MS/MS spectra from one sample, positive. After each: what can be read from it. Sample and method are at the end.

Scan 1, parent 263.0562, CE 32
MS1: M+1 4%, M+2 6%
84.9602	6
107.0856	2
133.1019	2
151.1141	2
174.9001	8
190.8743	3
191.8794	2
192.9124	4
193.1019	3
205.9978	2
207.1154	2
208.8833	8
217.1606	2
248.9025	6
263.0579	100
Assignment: Likely inorganic or metal-containing ion. tR 12.5 min.

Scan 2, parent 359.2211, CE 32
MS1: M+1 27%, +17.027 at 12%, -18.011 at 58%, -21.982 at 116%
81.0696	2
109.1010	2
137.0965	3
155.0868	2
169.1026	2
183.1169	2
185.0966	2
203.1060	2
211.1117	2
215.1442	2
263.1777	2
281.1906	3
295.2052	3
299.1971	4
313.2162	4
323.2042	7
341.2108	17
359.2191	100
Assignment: Neutral losses: H2O to 341.2108, CH2O2 to 313.2162, CH2O2 + H2O to 295.2052. Small ions: 137.0965 C9H13O+, 109.1010 C8H13+, 81.0696 C6H9+. tR 12.5 min.

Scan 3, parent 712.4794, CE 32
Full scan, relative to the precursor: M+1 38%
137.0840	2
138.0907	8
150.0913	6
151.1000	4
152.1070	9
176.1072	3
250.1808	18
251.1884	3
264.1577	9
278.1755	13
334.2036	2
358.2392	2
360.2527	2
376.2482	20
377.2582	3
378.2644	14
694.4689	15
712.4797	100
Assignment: Neutral losses: H2O to 694.4689. Small ions: 152.1070 C9H14NO+, 150.0913 C9H12NO+. tR 12.5 min.

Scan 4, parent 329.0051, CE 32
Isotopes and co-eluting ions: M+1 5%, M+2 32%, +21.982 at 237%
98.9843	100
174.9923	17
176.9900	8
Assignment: Ion formula probably C9H19Cl3O4P+. What was isolated is the M+2 isotope of that ion. tR 12.5 min.

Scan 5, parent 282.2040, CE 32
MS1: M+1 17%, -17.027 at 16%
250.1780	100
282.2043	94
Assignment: Tentatively N,N-bis(2-hydroxyethyl)decanamide, CCCCCCCCCC(=O)N(CCO)CCO (C14H29NO3, [M+Na]+). Another ion of the same compound would help confirm this. tR 12.5 min.
Fragment ions: 250.1780 = C13H25NNaO2+ loss of CH4O; 282.2043 = C14H29NNaO3+ precursor

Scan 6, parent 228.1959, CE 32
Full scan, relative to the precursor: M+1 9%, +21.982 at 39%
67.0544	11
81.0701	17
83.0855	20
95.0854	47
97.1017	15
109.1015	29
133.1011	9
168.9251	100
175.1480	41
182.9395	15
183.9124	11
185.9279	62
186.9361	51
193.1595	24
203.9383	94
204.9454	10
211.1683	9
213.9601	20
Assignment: Ion formula probably C13H26NO2+. This spectrum alone may not be enough to confirm it. Some main peaks are unassigned, so the spectrum may be mixed. tR 12.5 min.

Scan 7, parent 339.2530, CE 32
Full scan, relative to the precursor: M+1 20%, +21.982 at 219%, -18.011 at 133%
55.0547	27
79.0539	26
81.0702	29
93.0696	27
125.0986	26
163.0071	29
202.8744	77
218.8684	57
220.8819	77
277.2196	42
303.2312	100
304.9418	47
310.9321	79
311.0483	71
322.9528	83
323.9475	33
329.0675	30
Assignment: Ion formula probably C20H35O4+. Another ion of the same compound would help confirm this. Some main peaks are unassigned, so the spectrum may be mixed. tR 12.5 min.

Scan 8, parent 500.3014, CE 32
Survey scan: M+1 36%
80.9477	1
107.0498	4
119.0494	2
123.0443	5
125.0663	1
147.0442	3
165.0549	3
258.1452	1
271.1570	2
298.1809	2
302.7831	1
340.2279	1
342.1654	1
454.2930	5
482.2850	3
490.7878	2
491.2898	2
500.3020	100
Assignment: Small ions: 123.0443 C7H7O2+, 107.0498 C7H7O+. tR 12.6 min.

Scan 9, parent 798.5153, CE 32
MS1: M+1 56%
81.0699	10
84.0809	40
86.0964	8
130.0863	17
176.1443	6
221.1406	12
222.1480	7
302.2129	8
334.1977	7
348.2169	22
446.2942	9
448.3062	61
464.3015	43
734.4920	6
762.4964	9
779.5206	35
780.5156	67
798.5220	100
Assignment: Neutral losses: 2 H2O to 762.4964. Small ions: 130.0863 C6H12NO2+, 86.0964 C5H12N+, 84.0809 C5H10N+, 81.0699 C6H9+. tR 12.6 min.

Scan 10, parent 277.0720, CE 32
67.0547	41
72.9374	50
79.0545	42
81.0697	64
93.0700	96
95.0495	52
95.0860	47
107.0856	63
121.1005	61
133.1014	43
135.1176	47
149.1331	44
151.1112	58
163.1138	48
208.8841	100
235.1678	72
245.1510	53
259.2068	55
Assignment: Likely inorganic or metal-containing ion. A better scan would help confirm this. The spectrum may be mixed. tR 12.6 min.

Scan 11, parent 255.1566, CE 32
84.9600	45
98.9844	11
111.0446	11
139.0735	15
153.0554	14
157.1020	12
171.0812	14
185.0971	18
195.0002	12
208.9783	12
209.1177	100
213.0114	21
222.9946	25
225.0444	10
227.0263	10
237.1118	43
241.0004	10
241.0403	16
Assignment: Unassigned. The spectrum may be mixed. tR 12.6 min.

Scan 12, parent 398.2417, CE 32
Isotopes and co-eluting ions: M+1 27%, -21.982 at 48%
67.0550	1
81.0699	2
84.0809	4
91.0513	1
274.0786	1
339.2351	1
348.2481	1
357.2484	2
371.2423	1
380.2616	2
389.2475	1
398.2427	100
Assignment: Ion formula probably C21H33N3NaO3+. Another ion of the same compound would help confirm this. tR 12.6 min.

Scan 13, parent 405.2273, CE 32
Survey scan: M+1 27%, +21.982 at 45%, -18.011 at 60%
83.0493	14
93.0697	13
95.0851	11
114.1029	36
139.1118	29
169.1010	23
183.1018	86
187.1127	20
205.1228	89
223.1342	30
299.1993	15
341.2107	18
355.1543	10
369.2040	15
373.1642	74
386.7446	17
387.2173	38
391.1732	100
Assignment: Likely formula C23H32O6 ([M+H]+, ion C23H33O6+). tR 12.6 min.
Fragment ions: 83.0493 = C5H7O+; 93.0697 = C7H9+; 95.0851 = C7H11+; 139.1118 = C9H15O+; 169.1010 = C13H13+; 183.1018 = C10H15O3+; 187.1127 = C13H15O+; 205.1228 = C13H17O2+; 341.2107 = C22H29O3+ loss of CH2O2 + H2O; 387.2173 = C23H31O5+ loss of H2O

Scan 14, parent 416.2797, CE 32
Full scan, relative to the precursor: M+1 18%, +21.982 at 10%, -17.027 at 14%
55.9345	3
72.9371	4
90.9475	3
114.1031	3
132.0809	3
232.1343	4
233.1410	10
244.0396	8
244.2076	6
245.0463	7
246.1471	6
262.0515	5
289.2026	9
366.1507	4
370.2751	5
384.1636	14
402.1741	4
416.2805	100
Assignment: The ion is C25H38NO4+. A better scan would help confirm this. tR 12.6 min.

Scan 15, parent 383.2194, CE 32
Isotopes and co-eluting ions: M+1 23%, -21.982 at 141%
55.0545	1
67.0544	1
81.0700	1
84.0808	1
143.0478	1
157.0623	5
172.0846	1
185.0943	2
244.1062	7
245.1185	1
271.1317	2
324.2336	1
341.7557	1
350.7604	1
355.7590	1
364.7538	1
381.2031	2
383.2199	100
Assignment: Small ions: 84.0808 C5H10N+, 81.0700 C6H9+, 67.0544 C5H7+, 55.0545 C4H7+. tR 12.6 min.

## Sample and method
Source: Homo sapiens
Acquired on: Thermo Q Exactive HF-X Orbitrap
Preparation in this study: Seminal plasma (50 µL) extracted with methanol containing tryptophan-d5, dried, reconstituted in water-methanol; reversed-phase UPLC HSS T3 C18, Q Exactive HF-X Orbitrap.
Study design: Pilot study testing the feasibility of untargeted metabolomics on human seminal plasma from a cohort on environmental effects on sperm and development. Samples are grouped by semen quality and live birth outcome, alongside NIST plasma reference material and pooled QC samples.
Sample: clinical group: low semen quality; birth outcome: Live birth; material: seminal plasma
Dataset: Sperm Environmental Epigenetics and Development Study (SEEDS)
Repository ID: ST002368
